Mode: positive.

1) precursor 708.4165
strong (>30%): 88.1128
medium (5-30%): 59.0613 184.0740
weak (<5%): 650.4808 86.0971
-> Small ions: 88.1128 C5H14N+, 59.0613 C2H7N2+. Retention 4.7 min.

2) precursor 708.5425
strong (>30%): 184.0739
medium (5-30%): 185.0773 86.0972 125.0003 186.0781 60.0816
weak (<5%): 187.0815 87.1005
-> Small ions: 86.0972 C5H12N+, 60.0816 C3H10N+. Retention 7.4 min.

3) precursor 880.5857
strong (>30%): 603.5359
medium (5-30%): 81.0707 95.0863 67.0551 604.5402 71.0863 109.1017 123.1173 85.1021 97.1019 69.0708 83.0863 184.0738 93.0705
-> Small ions: 123.1173 C9H15+, 109.1017 C8H13+, 97.1019 C7H13+, 95.0863 C7H11+, 93.0705 C7H9+, 85.1021 C6H13+, 83.0863 C6H11+, 81.0707 C6H9+, 71.0863 C5H11+, 69.0708 C5H9+, 67.0551 C5H7+. Retention 7.9 min.

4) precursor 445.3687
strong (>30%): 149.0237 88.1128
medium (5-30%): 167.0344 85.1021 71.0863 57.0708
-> Small ions: 88.1128 C5H14N+, 85.1021 C6H13+, 71.0863 C5H11+, 57.0708 C4H9+. Retention 8.1 min.

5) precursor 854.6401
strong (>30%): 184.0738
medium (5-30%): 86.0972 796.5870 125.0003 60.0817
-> Small ions: 86.0972 C5H12N+, 60.0817 C3H10N+. Retention 8.5 min.

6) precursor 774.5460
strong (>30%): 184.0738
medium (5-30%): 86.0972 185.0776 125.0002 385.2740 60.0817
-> Best ion formula, uncertain: C45H77NO7P+. A better scan would help confirm this. Retention 8.5 min.
Peaks: 385.2740: C18H42O6P+; 184.0738: C5H15NO4P+; 125.0002: C2H6O4P+; 86.0972: C5H12N+; 60.0817: C3H10N+

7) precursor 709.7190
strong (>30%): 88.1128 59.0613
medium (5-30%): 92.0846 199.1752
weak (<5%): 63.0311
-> Formula candidates: C45H93N2O3+ (75% of fragment height). Small ions: 88.1128 C5H14N+, 59.0613 C2H7N2+. Retention 11.7 min.

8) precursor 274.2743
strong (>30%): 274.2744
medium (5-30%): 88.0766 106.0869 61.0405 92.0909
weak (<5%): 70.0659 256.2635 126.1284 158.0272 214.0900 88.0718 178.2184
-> Ion formula C16H36NO2+; adduct and structure open. Retention 11.7 min.
Peaks: 274.2744: C16H36NO2+ (precursor); 126.1284: C8H16N+; 106.0869: C4H12NO2+; 88.0766: C4H10NO+; 70.0659: C4H8N+
Structure candidates, most likely first: Palmitic acid, CCCCCCCCCCCCCCCC(=O)O as [M+NH4]+ 0.30; Lauryldiethanolamine, CCCCCCCCCCCCN(CCO)CCO as [M+H]+ 0.08; Ethyl myristate, CCCCCCCCCCCCCC(=O)OCC as [M+NH4]+ 0.06; other 0.56

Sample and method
Organism or sample type: Homo sapiens
Sample: extract: chloroform/methanol (2:1); material: plasma; method: positive mode (ESI+)
Project: Metabolic detection of malignant brain gliomas through lipidomic analysis
Tags: Malignant brain gliomas, Lipidomics
